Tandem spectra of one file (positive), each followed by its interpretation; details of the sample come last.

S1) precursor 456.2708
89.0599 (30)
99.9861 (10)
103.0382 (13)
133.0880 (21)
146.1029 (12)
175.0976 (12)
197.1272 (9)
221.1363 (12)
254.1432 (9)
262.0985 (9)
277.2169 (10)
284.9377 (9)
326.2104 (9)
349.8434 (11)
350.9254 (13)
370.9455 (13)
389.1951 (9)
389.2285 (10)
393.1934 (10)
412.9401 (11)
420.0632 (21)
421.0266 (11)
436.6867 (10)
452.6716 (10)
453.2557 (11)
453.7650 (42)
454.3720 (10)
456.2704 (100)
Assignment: By mass alone: 103.0382 C4H7O3+, 89.0599 C4H9O2+. No formula scored well. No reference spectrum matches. RT 8.0 min.

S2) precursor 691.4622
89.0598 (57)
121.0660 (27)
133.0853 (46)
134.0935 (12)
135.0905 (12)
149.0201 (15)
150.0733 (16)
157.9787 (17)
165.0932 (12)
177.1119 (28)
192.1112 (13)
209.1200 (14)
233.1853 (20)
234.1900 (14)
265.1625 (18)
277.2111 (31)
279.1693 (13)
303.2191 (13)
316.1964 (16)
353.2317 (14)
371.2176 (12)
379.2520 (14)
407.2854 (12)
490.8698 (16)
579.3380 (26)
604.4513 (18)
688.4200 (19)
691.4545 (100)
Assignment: Best ion formula, uncertain: C36H67O12+. A better scan would help confirm this. RT 7.8 min.

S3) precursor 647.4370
87.0473 (11)
89.0603 (59) "C4H9O2+"
107.0705 (10) "C4H11O3+"
131.0713 (14) "C6H11O3+"
133.0859 (71)
147.0809 (10) "C10H11O+"
165.0909 (14)
166.1028 (8)
175.0934 (15)
175.1340 (9)
177.1081 (37)
191.1061 (9) "C12H15O2+"
221.1382 (20) "C10H21O5+"
233.1907 (29)
237.1396 (8)
239.1443 (8) "C17H19O+"
255.1612 (13)
277.2207 (55)
278.2202 (14)
303.2304 (8) "C20H31O2+"
304.2346 (8)
309.1996 (9)
321.2293 (15)
322.2391 (13)
353.2196 (9)
535.3085 (31) "C26H47O11+"
536.3052 (10)
647.4375 (100) "precursor"
Assignment: Best ion formula, uncertain: C34H63O11+. Estimated probability 0.69. RT 7.7 min.
Possible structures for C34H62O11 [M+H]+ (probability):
0.19 Oxtoxynol-10, CC(C)(C)CC(C)(C)c1ccc(OCCOCCOCCOCCOCCOCCOCCOCCOCCOCCO)cc1
0.16 CC(C)(C)c1ccc(OCCOCCOCCOCCOCCOCCOCCOCCOCCOCCO)c(C(C)(C)C)c1
0.05 CCCCCCCCc1ccc(OCCOCCOCCOCCOCCOCCOCCOCCOCCOCCO)cc1
0.05 CCCCCCCCc1ccc(C(O)COCCOCCOCCOCCOCCOCCOCCOCCOCCO)cc1
0.55 other

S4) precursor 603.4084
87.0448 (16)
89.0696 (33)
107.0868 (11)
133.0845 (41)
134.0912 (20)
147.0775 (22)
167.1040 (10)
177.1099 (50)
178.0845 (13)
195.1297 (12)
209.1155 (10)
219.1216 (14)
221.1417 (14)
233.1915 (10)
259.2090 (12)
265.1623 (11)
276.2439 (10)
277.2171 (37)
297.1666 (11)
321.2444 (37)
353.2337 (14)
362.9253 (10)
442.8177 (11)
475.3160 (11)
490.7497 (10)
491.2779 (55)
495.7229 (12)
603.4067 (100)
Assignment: Best ion formula, uncertain: C32H59O10+. RT 8.1 min.

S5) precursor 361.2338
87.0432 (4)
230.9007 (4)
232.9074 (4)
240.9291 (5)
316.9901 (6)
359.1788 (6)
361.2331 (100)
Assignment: Best ion formula, uncertain: C20H34NaO4+. A better scan would help confirm this. RT 8.0 min.

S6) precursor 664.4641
89.0582 (4) "C4H9O2+"
107.0696 (1)
121.0633 (2) "C8H9O+"
133.0868 (7)
135.0775 (1)
147.0801 (1) "C10H11O+"
165.0934 (3)
177.1107 (5)
177.1390 (1)
191.1071 (1)
209.1196 (1)
221.1292 (1)
233.1895 (6)
237.0656 (1)
265.1582 (1)
277.2177 (6) "C18H29O2+"
278.2189 (2)
321.2394 (4) "C20H33O3+"
409.3056 (1)
428.3073 (1)
453.3227 (1)
535.3176 (3)
647.4373 (20) "C34H63O11+ (loss of NH3)"
647.5802 (1)
648.4405 (11)
649.4410 (4)
662.7643 (1)
664.4645 (100) "precursor"
Assignment: Tentatively Oxtoxynol-10, CC(C)(C)CC(C)(C)c1ccc(OCCOCCOCCOCCOCCOCCOCCOCCOCCOCCO)cc1 (C34H62O11, [M+NH4]+). Likely class: Benzene and substituted derivatives. Estimated probability 0.58. RT 8.0 min.
Possible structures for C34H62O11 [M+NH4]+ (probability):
0.58 Oxtoxynol-10, CC(C)(C)CC(C)(C)c1ccc(OCCOCCOCCOCCOCCOCCOCCOCCOCCOCCO)cc1
0.10 CCCCCCCCc1ccc(OCCOCCOCCOCCOCCOCCOCCOCCOCCOCCO)cc1
0.04 CCCCCC(C)(C)c1ccc(OCCOCCOCCOCCOCCOCCOCCOCCOCCOCCO)cc1
0.28 other

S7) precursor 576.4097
89.0597 (13) "C4H9O2+"
121.0625 (7)
127.0394 (1)
133.0863 (13)
147.0796 (6) "C10H11O+"
150.0716 (1)
165.0917 (5)
166.0869 (1)
177.1093 (8)
209.1103 (2)
221.1368 (3) "C10H21O5+"
233.1875 (16)
234.1924 (3)
235.1289 (2)
259.2031 (2) "C18H27O+"
277.2142 (11) "C18H29O2+"
278.2125 (3) "C17H28NO2+"
309.1922 (2)
321.2396 (3)
322.2451 (2)
365.2634 (2)
447.2595 (6) "C22H39O9+"
448.2616 (3)
559.3836 (37) "C30H55O9+ (loss of NH3)"
560.3871 (15)
561.3928 (6)
562.3859 (2)
576.4096 (100) "precursor"
Assignment: [M+NH4]+ of C30H54O9, probably Anapoe-X-114, CC(C)(C)CC(C)(C)c1ccc(OCCOCCOCCOCCOCCOCCOCCOCCO)cc1. Likely class: Benzene and substituted derivatives. Estimated probability 0.73. RT 8.1 min.
Possible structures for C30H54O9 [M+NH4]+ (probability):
0.73 Anapoe-X-114, CC(C)(C)CC(C)(C)c1ccc(OCCOCCOCCOCCOCCOCCOCCOCCO)cc1
0.04 CCCCCCCCc1ccc(OCCOCCOCCOCCOCCOCCOCCOCCO)cc1
0.23 other

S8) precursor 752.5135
87.0438 (3) "C4H7O2+"
89.0601 (10) "C4H9O2+"
91.0604 (2)
121.0653 (7) "C8H9O+"
131.0699 (3) "C6H11O3+"
133.0847 (7)
147.0795 (3) "C10H11O+"
169.0257 (2)
177.1127 (3)
178.1122 (2)
186.0415 (2)
211.1413 (2)
233.1902 (17)
235.1118 (2) "C17H15O+"
245.0912 (2)
262.1101 (2)
277.2166 (15) "C18H29O2+"
297.1874 (2) "C13H29O7+"
347.1621 (2) "C23H23O3+"
438.1084 (2)
498.9122 (2)
541.3654 (2)
735.4805 (10) "C38H71O13+ (loss of NH3)"
736.4414 (3)
736.4909 (8)
737.4921 (2)
750.0118 (2)
752.5167 (100) "precursor"
Assignment: Best ion formula, uncertain: C38H74NO13+. Estimated probability 0.59. RT 8.1 min.
Possible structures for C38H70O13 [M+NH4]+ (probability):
0.08 CCCCCCCCc1ccc(OCCOCCOCCOCCOCCOCCOCCOCCOCCOCCOCCOCCO)cc1
0.04 CC(C)(C)CC(C)(C)c1ccc(OCCOCCOCCOCCOCCOCCOCCOCCOCCOCCOCCOCCO)cc1
0.88 other

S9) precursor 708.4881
87.0449 (3) "C4H7O2+"
89.0606 (13) "C4H9O2+"
117.0944 (2)
119.0463 (2)
119.0821 (2)
121.0639 (6) "C8H9O+"
133.0853 (12)
135.1197 (2)
147.0803 (4) "C10H11O+"
150.0666 (4)
163.1131 (2)
166.1051 (2) "C6H16NO4+"
188.0619 (2)
191.0991 (2)
210.1228 (3)
215.0907 (2) "C10H15O5+"
231.1719 (2) "C16H23O+"
233.1905 (20)
277.2148 (9) "C18H29O2+"
278.2284 (3)
353.2132 (2)
387.1033 (2)
540.8734 (3)
603.4646 (2)
691.4671 (22)
692.4595 (10) "C35H66NO12+ (loss of CH4)"
693.4694 (5)
708.4877 (100) "precursor"
Assignment: Best ion formula, uncertain: C36H70NO12+. Estimated probability 0.54. RT 8.1 min.

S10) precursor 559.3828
87.0426 (14) "C4H7O2+"
89.0597 (33) "C4H9O2+"
110.0526 (7)
121.0616 (23)
133.0866 (100)
135.0565 (8)
165.0911 (22)
175.0933 (8)
177.1126 (35)
178.1159 (7)
179.1396 (8)
209.1204 (12)
211.1223 (7)
221.1361 (8) "C10H21O5+"
233.1900 (28)
277.2148 (43) "C18H29O2+"
278.2178 (14)
299.1742 (11)
303.2276 (10)
309.1875 (8) "C14H29O7+"
321.2460 (22)
359.2086 (13) "C18H31O7+"
403.2350 (10) "C20H35O8+"
409.3071 (8) "C28H41O2+"
435.0028 (7)
447.2557 (50) "C22H39O9+"
497.2857 (7)
559.3831 (98) "precursor"
Assignment: Tentatively Anapoe-X-114, CC(C)(C)CC(C)(C)c1ccc(OCCOCCOCCOCCOCCOCCOCCOCCO)cc1 or a related isomer (C30H54O9, [M+H]+). Likely class: Benzene and substituted derivatives. Estimated probability 0.51. RT 7.7 min.
Possible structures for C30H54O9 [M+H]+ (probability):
0.41 Anapoe-X-114, CC(C)(C)CC(C)(C)c1ccc(OCCOCCOCCOCCOCCOCCOCCOCCO)cc1
0.59 other

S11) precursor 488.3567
89.0593 (7)
102.0558 (2)
121.0641 (19) "C8H9O+"
133.0862 (10)
134.0895 (5)
147.0811 (3)
149.0973 (3)
165.0907 (12)
177.1127 (4)
178.1186 (3)
191.1755 (2)
209.1183 (4)
220.9364 (2)
233.1891 (11)
234.1889 (5)
239.1481 (2)
277.2144 (14)
283.3285 (2)
289.9325 (2)
359.2060 (28) "C18H31O7+"
360.2083 (6)
408.7455 (3)
454.2556 (2)
471.3314 (100) "C26H47O7+ (loss of NH3)"
472.3305 (20)
473.3332 (6)
485.2819 (2)
488.3575 (64) "precursor"
Assignment: [M+NH4]+ of C26H46O7, probably CC(C)(C)CC(C)(C)c1ccc(OCCOCCOCCOCCOCCOCCO)cc1. Likely class: Benzene and substituted derivatives. Estimated probability 0.75. RT 8.1 min.
Possible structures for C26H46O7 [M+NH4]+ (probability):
0.75 CC(C)(C)CC(C)(C)c1ccc(OCCOCCOCCOCCOCCOCCO)cc1
0.25 other

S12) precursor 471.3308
87.0319 (8)
89.0573 (21)
107.0738 (13)
119.0491 (14) "C8H7O+"
121.0666 (19)
133.0892 (12)
149.0903 (11)
174.0658 (17)
177.1074 (18)
188.1049 (14)
195.1311 (8)
209.1158 (17) "C12H17O3+"
233.1886 (13)
271.1524 (9) "C14H23O5+"
272.1545 (10)
277.2188 (18)
278.2242 (13)
296.9828 (8)
315.1735 (9)
359.2078 (100) "C18H31O7+"
360.2088 (31)
402.9832 (9)
408.0307 (9)
408.7548 (10)
426.8694 (8)
432.2773 (9)
461.2672 (9)
471.3334 (69) "precursor"
Assignment: Best ion formula, uncertain: C26H47O7+. A better scan would help confirm this. Estimated probability 0.82. RT 7.7 min.
Possible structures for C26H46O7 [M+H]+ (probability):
0.15 CC(C)(C)CC(C)(C)c1ccc(OCCOCCOCCOCCOCCOCCO)cc1
0.07 CCCCCCCCc1ccc(OCCOCCOCCOCCOCCOCCO)cc1
0.05 CCCCCCCCOCCOCCOCCOCCOCCOCCOc1ccccc1
0.04 CC(C)CCCCCc1ccccc1OCCOCCOCCOCCOCCOCCO
0.69 other

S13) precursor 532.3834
87.0424 (2)
89.0595 (9)
121.0633 (5) "C8H9O+"
122.0660 (2)
133.0862 (8)
147.0769 (2)
163.1148 (2)
165.0892 (10)
175.0959 (1)
177.1105 (6)
191.1068 (1)
209.1183 (3)
221.1391 (3)
233.1866 (13)
234.1910 (2)
259.1974 (2)
277.2141 (8) "C18H29O2+"
321.2398 (1)
403.2295 (10) "C20H35O8+"
404.2362 (4)
409.3015 (1)
486.7623 (2)
515.3542 (68) "C28H51O8+ (loss of NH3)"
516.3608 (15)
517.3567 (5)
518.3629 (1)
532.3823 (100) "precursor"
Assignment: [M+NH4]+ of C28H50O8, probably CC(C)(C)CC(C)(C)c1ccc(OCCOCCOCCOCCOCCOCCOCCO)cc1. Likely class: Benzene and substituted derivatives. Estimated probability 0.75. RT 8.1 min.
Possible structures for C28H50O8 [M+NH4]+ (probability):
0.75 CC(C)(C)CC(C)(C)c1ccc(OCCOCCOCCOCCOCCOCCOCCO)cc1
0.04 CCCCCC(C)(C)c1ccc(OCCOCCOCCOCCOCCOCCOCCO)cc1
0.21 other

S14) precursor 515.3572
83.0490 (10) "C5H7O+"
87.0457 (11)
89.0595 (39)
119.0834 (11)
121.0676 (21)
133.0849 (61)
135.0926 (12)
147.1143 (13)
165.0952 (23)
177.1104 (36)
187.1095 (11) "C13H15O+"
221.1377 (19)
233.1940 (61)
250.0420 (11)
271.1567 (11)
277.2154 (78) "C18H29O2+"
278.2168 (34)
279.2422 (11)
321.2011 (11)
321.2396 (37) "C20H33O3+"
375.2014 (11) "C18H31O8+"
403.2284 (100) "C20H35O8+"
403.2731 (17)
407.1926 (11)
498.3485 (11)
499.3194 (11)
508.8185 (11)
515.3569 (75) "precursor"
Assignment: Best ion formula, uncertain: C28H51O8+. Estimated probability 0.78. RT 7.7 min.
Possible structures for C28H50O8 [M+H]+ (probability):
0.20 CC(C)(C)CC(C)(C)c1ccc(OCCOCCOCCOCCOCCOCCOCCO)cc1
0.15 CCCCCCCCc1ccc(OCCOCCOCCOCCOCCOCCOCCO)cc1
0.04 CCCCCCCCCc1ccc(O)c(COCCOCCOCCOCCOCCOCCO)c1
0.03 CCCCCCCCc1ccc(C(O)COCCOCCOCCOCCOCCOCCO)cc1
0.03 CCCCCC(C)(C)c1ccc(OCCOCCOCCOCCOCCOCCOCCO)cc1
0.55 other

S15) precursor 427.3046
89.0608 (12)
96.0881 (6)
117.0299 (8)
121.0638 (15) "C8H9O+"
133.0876 (11)
147.0779 (11)
165.0887 (18)
177.1079 (8)
183.0951 (8)
184.9962 (9)
209.1091 (11)
227.1283 (6) "C12H19O4+"
233.1865 (15)
248.2013 (6)
252.9458 (6)
253.1440 (7) "C14H21O4+"
259.1978 (6)
277.2143 (16) "C18H29O2+"
278.2276 (6)
279.2157 (10) "C14H31O5+"
294.9826 (7)
315.1805 (100) "C16H27O6+"
316.1840 (17)
318.7890 (7)
322.2435 (5)
413.0513 (7)
425.1706 (8)
427.3052 (48) "precursor"
Assignment: Best ion formula, uncertain: C24H43O6+. Another ion of the same compound would help confirm this. Estimated probability 0.81. RT 7.8 min.

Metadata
Mass spectrometer: maXis 4G
Run type: blank
Project: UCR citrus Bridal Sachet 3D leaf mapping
